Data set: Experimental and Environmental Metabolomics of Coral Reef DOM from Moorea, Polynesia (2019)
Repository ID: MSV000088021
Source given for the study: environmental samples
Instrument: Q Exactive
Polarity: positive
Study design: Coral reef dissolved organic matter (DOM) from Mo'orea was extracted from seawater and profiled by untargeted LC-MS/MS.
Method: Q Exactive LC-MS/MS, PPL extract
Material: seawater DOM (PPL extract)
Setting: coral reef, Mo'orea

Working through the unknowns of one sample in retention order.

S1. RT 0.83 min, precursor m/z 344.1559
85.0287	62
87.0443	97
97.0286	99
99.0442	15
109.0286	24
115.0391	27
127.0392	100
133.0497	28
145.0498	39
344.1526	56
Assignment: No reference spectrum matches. No confident formula. By mass alone: 133.0497 C5H9O4+, 127.0392 C6H7O3+, 115.0391 C5H7O3+, 109.0286 C6H5O2+, 99.0442 C5H7O2+, 97.0286 C5H5O2+, 87.0443 C4H7O2+, 85.0287 C4H5O2+.

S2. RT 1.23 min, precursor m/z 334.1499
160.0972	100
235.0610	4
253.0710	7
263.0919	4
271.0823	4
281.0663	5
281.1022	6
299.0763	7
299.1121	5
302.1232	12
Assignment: Ion formula probably C14H24NO8+.
Assigned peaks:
  m/z 302.1232 C13H20NO7+ (CH4O lost)
  m/z 299.1121 C14H19O7+ (H2O + NH3 lost)
  m/z 281.1022 C14H17O6+ (2 H2O + NH3 lost)
  m/z 271.0823 C12H15O7+ (C2H9NO lost)
  m/z 263.0919 C14H15O5+ (H9NO3 lost)
  m/z 253.0710 C12H13O6+ (C2H11NO2 lost)
  m/z 235.0610 C12H11O5+ (C2H13NO3 lost)
  m/z 160.0972 C7H14NO3+ (C7H10O5 lost)

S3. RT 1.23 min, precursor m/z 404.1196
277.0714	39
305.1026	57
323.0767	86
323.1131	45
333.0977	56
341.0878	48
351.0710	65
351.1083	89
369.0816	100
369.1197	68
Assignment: C16H22NO11+; most likely C16H18O11 as [M+NH4]+. No structure assigned.
Assigned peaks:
  m/z 369.0816 C16H17O10+ (H2O + NH3 lost)
  m/z 351.0710 C16H15O9+ (2 H2O + NH3 lost)
  m/z 341.0878 C15H17O9+ (CH5NO2 lost)
  m/z 323.0767 C15H15O8+ (CH7NO3 lost)
  m/z 277.0714 C14H13O6+ (C2H9NO5 lost)

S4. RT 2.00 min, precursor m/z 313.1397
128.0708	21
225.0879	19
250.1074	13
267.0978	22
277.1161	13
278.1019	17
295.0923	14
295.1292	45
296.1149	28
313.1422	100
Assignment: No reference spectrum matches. No confident formula. Neutral losses: H2O to 295.1292, H2O + NH3 to 278.1019, C2H6O to 267.0978. By mass alone: 128.0708 C6H10NO2+.

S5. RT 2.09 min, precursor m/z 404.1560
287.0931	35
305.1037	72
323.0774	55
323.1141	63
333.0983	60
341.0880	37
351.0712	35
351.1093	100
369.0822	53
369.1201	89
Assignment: C17H26NO10+; most likely C17H22O10 as [M+NH4]+. No structure assigned.

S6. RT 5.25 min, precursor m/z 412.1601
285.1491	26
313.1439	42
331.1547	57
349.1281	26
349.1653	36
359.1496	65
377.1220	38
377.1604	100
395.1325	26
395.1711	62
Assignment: C19H26NO9+; most likely C19H22O9 as [M+NH4]+. No structure assigned.

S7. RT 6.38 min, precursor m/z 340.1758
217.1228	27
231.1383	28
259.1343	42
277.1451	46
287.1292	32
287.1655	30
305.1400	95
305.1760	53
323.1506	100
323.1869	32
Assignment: C17H26NO6+; most likely C17H22O6 as [M+NH4]+. No structure assigned.

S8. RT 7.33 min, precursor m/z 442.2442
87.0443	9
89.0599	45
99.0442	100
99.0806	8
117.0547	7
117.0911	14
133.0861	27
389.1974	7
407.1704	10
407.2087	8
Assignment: C22H36NO8+; most likely C22H32O8 as [M+NH4]+. No structure assigned.
Assigned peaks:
  m/z 389.1974 C22H29O6+ (2 H2O + NH3 lost)
  m/z 133.0861 C6H13O3+
  m/z 117.0911 C6H13O2+
  m/z 117.0547 C5H9O3+
  m/z 99.0806 C6H11O+
  m/z 99.0442 C5H7O2+
  m/z 89.0599 C4H9O2+
  m/z 87.0443 C4H7O2+

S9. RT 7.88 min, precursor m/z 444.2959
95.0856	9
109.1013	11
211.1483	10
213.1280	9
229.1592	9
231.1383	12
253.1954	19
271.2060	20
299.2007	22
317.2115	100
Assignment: C23H42NO7+; most likely C23H38O7 as [M+NH4]+. No structure assigned.
Assigned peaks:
  m/z 317.2115 C20H29O3+ (C3H13NO4 lost)
  m/z 299.2007 C20H27O2+ (C3H15NO5 lost)
  m/z 231.1383 C15H19O2+
  m/z 229.1592 C16H21O+
  m/z 213.1280 C15H17O+
  m/z 211.1483 C16H19+
  m/z 109.1013 C8H13+
  m/z 95.0856 C7H11+

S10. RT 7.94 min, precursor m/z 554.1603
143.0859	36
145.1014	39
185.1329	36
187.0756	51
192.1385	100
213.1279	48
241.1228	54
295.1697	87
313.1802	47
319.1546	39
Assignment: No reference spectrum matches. No confident formula. By mass alone: 145.1014 C11H13+, 143.0859 C11H11+.

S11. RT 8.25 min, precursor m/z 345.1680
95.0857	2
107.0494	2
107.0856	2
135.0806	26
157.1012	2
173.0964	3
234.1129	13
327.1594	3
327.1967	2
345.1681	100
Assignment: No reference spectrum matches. No confident formula. By mass alone: 157.1012 C12H13+, 135.0806 C9H11O+, 107.0856 C8H11+, 107.0494 C7H7O+, 95.0857 C7H11+.

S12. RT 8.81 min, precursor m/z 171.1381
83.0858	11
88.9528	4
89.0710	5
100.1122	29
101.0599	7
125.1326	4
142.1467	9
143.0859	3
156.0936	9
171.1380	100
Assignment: C10H19O2+; most likely C10H18O2 as [M+H]+. No structure assigned.

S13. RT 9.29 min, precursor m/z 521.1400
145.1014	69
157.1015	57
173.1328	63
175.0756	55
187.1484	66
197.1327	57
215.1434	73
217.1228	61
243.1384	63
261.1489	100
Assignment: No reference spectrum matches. Ranked ion formulas (unconfirmed): C23H25N2O12+ 0.28; C19H31NaO13P+ 0.26. By mass alone: 173.1328 C13H17+, 157.1015 C12H13+, 145.1014 C11H13+.

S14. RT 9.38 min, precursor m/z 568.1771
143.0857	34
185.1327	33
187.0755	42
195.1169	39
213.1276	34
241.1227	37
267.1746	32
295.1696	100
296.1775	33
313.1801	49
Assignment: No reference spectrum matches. Ranked ion formulas (unconfirmed): C24H30N3O13+ 0.14. By mass alone: 143.0857 C11H11+.

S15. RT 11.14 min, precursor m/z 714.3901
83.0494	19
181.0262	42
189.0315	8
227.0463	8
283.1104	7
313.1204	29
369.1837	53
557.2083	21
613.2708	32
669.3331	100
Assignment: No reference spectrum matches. No confident formula. Neutral losses: C2H7N to 669.3331. By mass alone: 83.0494 C5H7O+.

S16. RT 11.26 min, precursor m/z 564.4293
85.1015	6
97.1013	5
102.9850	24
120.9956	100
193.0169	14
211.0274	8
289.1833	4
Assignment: C30H62NO6S+; most likely C30H58O6S as [M+NH4]+. No structure assigned.
Possible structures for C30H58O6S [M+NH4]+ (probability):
  Propanoic acid, 3,3'-sulfonylbis-, didodecyl ester, CCCCCCCCCCCCOC(=O)CCS(=O)(=O)CCC(=O)OCCCCCCCCCCCC, p=0.46
  something else, p=0.54
Assigned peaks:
  m/z 289.1833 C15H29O3S+
  m/z 211.0274 C6H11O6S+
  m/z 193.0169 C6H9O5S+
  m/z 120.9956 C3H5O3S+
  m/z 102.9850 C3H3O2S+
  m/z 97.1013 C7H13+
  m/z 85.1015 C6H13+

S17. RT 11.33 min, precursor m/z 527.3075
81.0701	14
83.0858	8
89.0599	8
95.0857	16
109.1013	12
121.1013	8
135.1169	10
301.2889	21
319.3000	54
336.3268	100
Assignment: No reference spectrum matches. Ranked ion formulas (unconfirmed): C25H43N4O8+ 0.26. By mass alone: 135.1169 C10H15+, 121.1013 C9H13+, 109.1013 C8H13+, 95.0857 C7H11+, 89.0599 C4H9O2+, 83.0858 C6H11+, 81.0701 C6H9+.

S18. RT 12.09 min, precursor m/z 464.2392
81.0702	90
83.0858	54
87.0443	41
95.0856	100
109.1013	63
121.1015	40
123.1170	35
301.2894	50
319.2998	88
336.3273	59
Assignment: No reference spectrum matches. No confident formula. By mass alone: 123.1170 C9H15+, 121.1015 C9H13+, 109.1013 C8H13+, 95.0856 C7H11+, 87.0443 C4H7O2+, 83.0858 C6H11+, 81.0702 C6H9+.
